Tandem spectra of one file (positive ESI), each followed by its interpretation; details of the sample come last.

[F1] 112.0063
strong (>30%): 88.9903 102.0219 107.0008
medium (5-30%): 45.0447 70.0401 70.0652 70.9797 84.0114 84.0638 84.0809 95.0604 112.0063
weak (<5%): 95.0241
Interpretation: Reads as calcium adduct ion (CaC3H6NO+). Confidence 0.65. Energy setting: 30.

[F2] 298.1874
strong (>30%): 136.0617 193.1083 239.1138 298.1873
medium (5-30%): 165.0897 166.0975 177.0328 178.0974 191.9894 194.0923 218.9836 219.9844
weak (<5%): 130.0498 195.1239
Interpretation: Tentative composition C13H24N5O3+. Confidence 0.76. Energy setting: 30.
Possible structures for C13H24N5O3 [M]+ (probability): Diphthamide, C[N+](C)(C)C(CCc1nc(CC(N)C(=O)O)c[nH]1)C(N)=O 0.26 | not listed 0.74
Assigned peaks: 298.1873 C13H24N5O3+ (precursor) | 239.1138 C10H15N4O3+ | 195.1239 C9H15N4O+ | 194.0923 C9H12N3O2+ | 193.1083 C9H13N4O+ | 178.0974 C9H12N3O+ | 166.0975 C8H12N3O+ | 136.0617 C5H6N5+ | 130.0498 C5H8NO3+

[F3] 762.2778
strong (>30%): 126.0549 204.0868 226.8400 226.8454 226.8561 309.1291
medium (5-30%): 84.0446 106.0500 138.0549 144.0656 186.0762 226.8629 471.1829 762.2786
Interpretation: Small ions: 144.0656 C6H10NO3+, 138.0549 C7H8NO2+, 126.0549 C6H8NO2+, 106.0500 C3H8NO3+, 84.0446 C4H6NO+. No formula scored well. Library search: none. Energy setting: 30.

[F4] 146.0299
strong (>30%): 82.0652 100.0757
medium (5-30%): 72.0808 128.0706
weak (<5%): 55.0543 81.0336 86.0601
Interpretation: No formula scored well. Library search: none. Energy setting: 30.

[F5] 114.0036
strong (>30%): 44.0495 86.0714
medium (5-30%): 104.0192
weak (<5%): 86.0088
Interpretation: No formula scored well. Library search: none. Energy setting: 30.

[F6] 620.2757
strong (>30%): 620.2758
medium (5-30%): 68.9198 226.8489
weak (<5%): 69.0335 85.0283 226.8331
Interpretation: Small ions: 85.0283 C4H5O2+, 69.0335 C4H5O+. No formula scored well. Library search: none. Energy setting: 30.

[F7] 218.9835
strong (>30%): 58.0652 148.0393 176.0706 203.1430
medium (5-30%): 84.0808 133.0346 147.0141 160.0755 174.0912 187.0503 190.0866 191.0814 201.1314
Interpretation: No formula scored well. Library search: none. Energy setting: 30.

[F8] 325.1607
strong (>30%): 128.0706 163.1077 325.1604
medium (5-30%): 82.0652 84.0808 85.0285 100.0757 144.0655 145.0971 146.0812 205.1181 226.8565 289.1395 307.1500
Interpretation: Likely 5-(beta-galactosyloxy)-lysine, NCC(CCC(N)C(=O)O)OC1OC(CO)C(O)C(O)C1O or a close isomer (C12H24N2O8, [M+H]+). Class: Fatty Acyls. Confidence 0.72. Energy setting: 30.
Possible structures for C12H24N2O8 [M+H]+ (probability): 5-(beta-galactosyloxy)-lysine, NCC(CCC(N)C(=O)O)OC1OC(CO)C(O)C(O)C1O 0.72 | Galactosylhydroxylysine, NCCCCC(C(=O)O)N(O)C1OC(CO)C(O)C(O)C1O 0.04 | not listed 0.24
Assigned peaks: 325.1604 C12H25N2O8+ (precursor) | 307.1500 C12H23N2O7+ | 289.1395 C12H21N2O6+ | 205.1181 C8H17N2O4+ | 163.1077 C6H15N2O3+ | 146.0812 C6H12NO3+ | 145.0971 C6H13N2O2+ | 144.0655 C6H10NO3+ | 128.0706 C6H10NO2+ | 100.0757 C5H10NO+ | 85.0285 C4H5O2+ | 84.0808 C5H10N+ | 82.0652 C5H8N+

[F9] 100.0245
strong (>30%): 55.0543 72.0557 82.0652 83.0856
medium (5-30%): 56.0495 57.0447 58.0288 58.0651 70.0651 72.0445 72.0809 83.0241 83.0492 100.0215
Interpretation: No formula scored well. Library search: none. Energy setting: 30.

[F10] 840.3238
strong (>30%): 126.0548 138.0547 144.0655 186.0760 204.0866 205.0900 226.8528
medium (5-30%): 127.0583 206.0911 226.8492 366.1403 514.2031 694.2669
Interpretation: Tentative composition C32H56NO24+. What was isolated is the M+2 isotope of that ion. Confidence 0.65. Energy setting: 30.

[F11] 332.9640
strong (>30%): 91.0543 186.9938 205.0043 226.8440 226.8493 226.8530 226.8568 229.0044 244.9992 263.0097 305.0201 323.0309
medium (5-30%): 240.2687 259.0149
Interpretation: Small ions: 91.0543 C7H7+. No formula scored well. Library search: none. Energy setting: 30.

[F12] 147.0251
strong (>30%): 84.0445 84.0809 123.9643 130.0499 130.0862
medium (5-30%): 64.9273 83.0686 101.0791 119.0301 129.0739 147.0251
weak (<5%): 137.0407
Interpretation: No formula scored well. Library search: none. Energy setting: 30.

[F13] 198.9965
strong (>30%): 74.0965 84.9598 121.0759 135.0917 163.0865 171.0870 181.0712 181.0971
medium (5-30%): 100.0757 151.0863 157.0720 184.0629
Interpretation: No formula scored well. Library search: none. Energy setting: 30.

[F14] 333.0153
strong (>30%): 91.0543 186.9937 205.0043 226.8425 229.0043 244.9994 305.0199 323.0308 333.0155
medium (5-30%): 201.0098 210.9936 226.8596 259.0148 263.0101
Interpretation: Losses from the precursor: CO to 305.0199, C2H2O3 to 259.0148. Small ions: 91.0543 C7H7+. No formula scored well. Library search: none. Energy setting: 30.

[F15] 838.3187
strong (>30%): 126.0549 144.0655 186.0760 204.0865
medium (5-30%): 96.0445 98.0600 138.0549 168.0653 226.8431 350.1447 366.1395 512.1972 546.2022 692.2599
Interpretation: [M+H]+ of C32H55NO24; a weak lead is CC(=O)NC1C(OC2C(O)C(CO)OC(OC3C(O)C(CO)OC(O)C3OC3OC(C)C(O)C(O)C3O)C2OC2OC(C)C(O)C(O)C2O)OC(CO)C(O)C1O or something close to it. Class: Organooxygen compounds. Confidence 0.52. Energy setting: 30.
Possible structures for C32H55NO24 [M+H]+ (probability): CC(=O)NC1C(OC2C(O)C(CO)OC(OC3C(O)C(CO)OC(O)C3OC3OC(C)C(O)C(O)C3O)C2OC2OC(C)C(O)C(O)C2O)OC(CO)C(O)C1O 0.05 | CC(=O)NC1C(OC2C(O)C(CO)OC(OC3C(CO)OC(O)C(O)C3OC3OC(C)C(O)C(O)C3O)C2OC2OC(C)C(O)C(O)C2O)OC(CO)C(O)C1O 0.04 | Glycan iso-A-Pentasaccharide, CC(=O)NC1C(OC2C(O)C(CO)OC(OC3C(O)C(O)OC(CO)C3OC3OC(C)C(O)C(O)C3O)C2OC2OC(C)C(O)C(O)C2O)OC(CO)C(O)C1O 0.04 | not listed 0.87
Assigned peaks: 692.2599 C26H46NO20+ | 546.2022 C20H36NO16+ | 512.1972 C20H34NO14+ | 366.1395 C14H24NO10+ | 350.1447 C14H24NO9+ | 204.0865 C8H14NO5+ | 186.0760 C8H12NO4+ | 168.0653 C8H10NO3+ | 144.0655 C6H10NO3+ | 138.0549 C7H8NO2+ | 126.0549 C6H8NO2+ | 98.0600 C5H8NO+ | 96.0445 C5H6NO+

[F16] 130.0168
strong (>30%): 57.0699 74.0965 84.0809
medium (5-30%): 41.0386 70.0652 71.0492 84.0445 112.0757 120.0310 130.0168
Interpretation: Small ions: 41.0386 C3H5+. No formula scored well. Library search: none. Energy setting: 30.

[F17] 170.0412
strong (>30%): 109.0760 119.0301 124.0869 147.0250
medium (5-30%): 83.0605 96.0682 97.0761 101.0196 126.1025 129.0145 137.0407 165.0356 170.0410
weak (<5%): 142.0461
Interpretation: No formula scored well. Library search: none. Energy setting: 30.

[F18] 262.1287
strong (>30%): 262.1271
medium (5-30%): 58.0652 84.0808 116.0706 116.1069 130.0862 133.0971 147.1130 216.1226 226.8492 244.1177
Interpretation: Tentative composition C11H20NO6+. Class: Carboxylic acids and derivatives. Confidence 0.74. Energy setting: 30.
Assigned peaks: 262.1271 C11H20NO6+ (precursor) | 244.1177 C11H18NO5+ | 216.1226 C10H18NO4+ | 130.0862 C6H12NO2+ | 116.1069 C6H14NO+ | 116.0706 C5H10NO2+ | 84.0808 C5H10N+ | 58.0652 C3H8N+

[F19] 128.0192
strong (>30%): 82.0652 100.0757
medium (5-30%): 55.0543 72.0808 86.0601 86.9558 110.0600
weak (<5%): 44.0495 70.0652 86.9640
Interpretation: No formula scored well. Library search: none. Energy setting: 30.

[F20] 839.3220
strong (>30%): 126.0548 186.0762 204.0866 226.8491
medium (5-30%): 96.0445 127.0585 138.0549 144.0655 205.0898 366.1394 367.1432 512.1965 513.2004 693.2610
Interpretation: [M+H]+ of C32H55NO24; a weak lead is CC(=O)NC1C(OC2C(O)C(CO)OC(OC3C(O)C(CO)OC(O)C3OC3OC(C)C(O)C(O)C3O)C2OC2OC(C)C(O)C(O)C2O)OC(CO)C(O)C1O or something close to it. Class: Organooxygen compounds. What was isolated is the M+1 isotope of that ion. Confidence 0.52. Energy setting: 30.

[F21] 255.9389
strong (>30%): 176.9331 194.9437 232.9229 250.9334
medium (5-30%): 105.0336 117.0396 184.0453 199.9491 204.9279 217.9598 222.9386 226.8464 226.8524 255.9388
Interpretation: Reads as inorganic or metal-containing ion. Confidence 0.80. Energy setting: 30.

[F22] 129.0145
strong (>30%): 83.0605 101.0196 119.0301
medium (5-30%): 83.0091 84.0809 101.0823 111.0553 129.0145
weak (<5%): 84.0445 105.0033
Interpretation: Reads as magnesium adduct ion (MgC2H5N2O3+). Confidence 0.75. Energy setting: 30.

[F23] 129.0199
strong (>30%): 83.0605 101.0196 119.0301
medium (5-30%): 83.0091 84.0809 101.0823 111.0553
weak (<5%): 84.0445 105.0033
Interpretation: No formula scored well. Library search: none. Energy setting: 30.

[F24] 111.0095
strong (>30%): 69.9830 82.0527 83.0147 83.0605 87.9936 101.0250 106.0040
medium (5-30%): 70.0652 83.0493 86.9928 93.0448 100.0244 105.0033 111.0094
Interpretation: Losses from the precursor: CO to 83.0147. No formula scored well. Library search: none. Energy setting: 30.

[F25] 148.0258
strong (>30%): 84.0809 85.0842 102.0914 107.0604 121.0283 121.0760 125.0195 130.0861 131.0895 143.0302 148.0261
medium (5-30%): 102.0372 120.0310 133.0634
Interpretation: Losses from the precursor: CO to 120.0310. No formula scored well. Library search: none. Energy setting: 30.

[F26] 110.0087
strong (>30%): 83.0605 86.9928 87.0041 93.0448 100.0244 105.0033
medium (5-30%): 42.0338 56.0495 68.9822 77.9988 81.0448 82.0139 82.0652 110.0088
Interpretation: Reads as magnesium adduct ion (MgC3H4NO2+). Confidence 0.79. Energy setting: 30.

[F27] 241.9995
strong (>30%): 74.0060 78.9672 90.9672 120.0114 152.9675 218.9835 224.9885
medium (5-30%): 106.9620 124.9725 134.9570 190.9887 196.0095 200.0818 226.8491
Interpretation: No formula scored well. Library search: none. Energy setting: 30.

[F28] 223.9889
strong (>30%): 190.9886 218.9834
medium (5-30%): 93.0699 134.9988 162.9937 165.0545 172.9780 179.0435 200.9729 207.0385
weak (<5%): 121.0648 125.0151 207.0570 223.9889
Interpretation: Reads as metal adduct ion. Confidence 0.58. Energy setting: 30.

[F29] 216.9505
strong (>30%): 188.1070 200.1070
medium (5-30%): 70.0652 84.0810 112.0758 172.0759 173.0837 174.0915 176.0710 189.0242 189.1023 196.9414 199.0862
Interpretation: No formula scored well. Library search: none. Energy setting: 30.
